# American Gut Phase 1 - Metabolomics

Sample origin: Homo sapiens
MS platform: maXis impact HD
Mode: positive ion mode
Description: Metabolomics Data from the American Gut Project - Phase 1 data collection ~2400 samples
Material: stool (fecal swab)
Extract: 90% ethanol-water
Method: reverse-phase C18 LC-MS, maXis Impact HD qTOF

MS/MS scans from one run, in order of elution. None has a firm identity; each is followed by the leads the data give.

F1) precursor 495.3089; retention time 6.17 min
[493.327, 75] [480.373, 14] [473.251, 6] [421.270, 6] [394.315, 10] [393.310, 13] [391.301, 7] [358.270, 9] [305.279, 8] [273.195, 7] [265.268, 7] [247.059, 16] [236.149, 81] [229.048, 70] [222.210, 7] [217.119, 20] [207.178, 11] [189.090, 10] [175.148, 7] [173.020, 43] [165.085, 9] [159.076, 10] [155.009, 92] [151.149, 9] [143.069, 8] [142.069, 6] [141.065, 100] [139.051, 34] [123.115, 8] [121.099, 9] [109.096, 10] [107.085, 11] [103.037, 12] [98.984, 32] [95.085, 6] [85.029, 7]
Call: Tentative composition C24H48O8P+. This scan alone may not settle the call.

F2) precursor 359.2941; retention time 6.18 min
[359.294, 100][C24H39O2+ precursor] [357.243, 5] [341.282, 14][C24H37O+ (H2O lost)] [323.276, 12] [279.233, 4] [277.213, 4] [263.199, 9] [249.189, 5] [245.224, 4] [235.166, 5] [209.151, 8] [205.193, 4] [205.161, 5] [203.179, 5][C15H23+] [201.164, 4] [195.138, 8][C12H19O2+] [191.181, 6] [191.143, 3][C13H19O+] [189.161, 3] [181.118, 5] [177.164, 12][C13H21+] [169.121, 3] [167.103, 4] [163.149, 13] [163.112, 3][C11H15O+] [161.135, 3] [151.110, 4] [149.131, 20][C11H17+] [147.118, 4] [137.133, 5][C10H17+] [135.117, 16][C10H15+] [123.117, 4][C9H15+] [121.101, 11][C9H13+] [109.101, 5][C8H13+] [95.085, 14][C7H11+] [81.069, 9][C6H9+]
Call: Ion formula C24H39O2+; adduct and structure open. This scan alone may not settle the call.

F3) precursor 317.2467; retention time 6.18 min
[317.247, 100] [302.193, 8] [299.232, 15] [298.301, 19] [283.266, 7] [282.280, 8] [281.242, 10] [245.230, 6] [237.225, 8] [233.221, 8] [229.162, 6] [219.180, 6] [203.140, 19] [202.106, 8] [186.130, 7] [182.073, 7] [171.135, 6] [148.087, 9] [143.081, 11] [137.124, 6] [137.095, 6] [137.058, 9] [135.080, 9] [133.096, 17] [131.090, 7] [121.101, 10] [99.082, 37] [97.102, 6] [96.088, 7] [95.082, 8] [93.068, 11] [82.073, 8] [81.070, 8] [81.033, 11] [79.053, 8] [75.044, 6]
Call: C21H33O2+; most likely C21H32O2 as [M+H]+. No structure assigned.
